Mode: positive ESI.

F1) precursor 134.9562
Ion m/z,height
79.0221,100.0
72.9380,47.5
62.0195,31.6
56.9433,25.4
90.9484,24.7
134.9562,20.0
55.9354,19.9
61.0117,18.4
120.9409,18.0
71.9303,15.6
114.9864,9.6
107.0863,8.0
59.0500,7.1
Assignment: No formula scored well. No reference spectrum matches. RT = 9.0 min

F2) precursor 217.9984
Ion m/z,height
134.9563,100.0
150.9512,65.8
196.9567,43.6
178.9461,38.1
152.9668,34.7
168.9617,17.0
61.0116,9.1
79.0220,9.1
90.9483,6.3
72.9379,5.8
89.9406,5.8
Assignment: Likely inorganic or metal-containing ion. Estimated probability 0.65. RT = 8.6 min

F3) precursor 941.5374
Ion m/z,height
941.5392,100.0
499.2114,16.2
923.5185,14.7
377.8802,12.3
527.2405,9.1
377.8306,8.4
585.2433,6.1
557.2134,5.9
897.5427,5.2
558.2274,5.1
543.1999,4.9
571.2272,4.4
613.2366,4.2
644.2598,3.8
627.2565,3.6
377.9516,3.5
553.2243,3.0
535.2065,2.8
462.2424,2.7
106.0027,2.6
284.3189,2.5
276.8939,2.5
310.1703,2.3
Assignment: Tentative composition C55H74N4NaO8+. Another ion of the same compound would help confirm this. Estimated probability 0.60. RT = 8.4 min.
Peaks:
941.5392 C55H74N4NaO8+ precursor
644.2598 C36H37N4NaO6+•
613.2366 C36H34N2NaO6+
585.2433 C37H33N2O5+
571.2272 C36H31N2O5+
557.2134 C29H32N3NaO7+•

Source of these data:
Source: Nuxia coriacea
Mass spectrometer: Q Exactive
Preparation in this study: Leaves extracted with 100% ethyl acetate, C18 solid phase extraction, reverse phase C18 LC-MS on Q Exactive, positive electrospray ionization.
Extract: ethyl acetate (100%)
Method: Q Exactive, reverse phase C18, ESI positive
Material: leaves
Title: sdiv ecometabolomics toydataset
Repository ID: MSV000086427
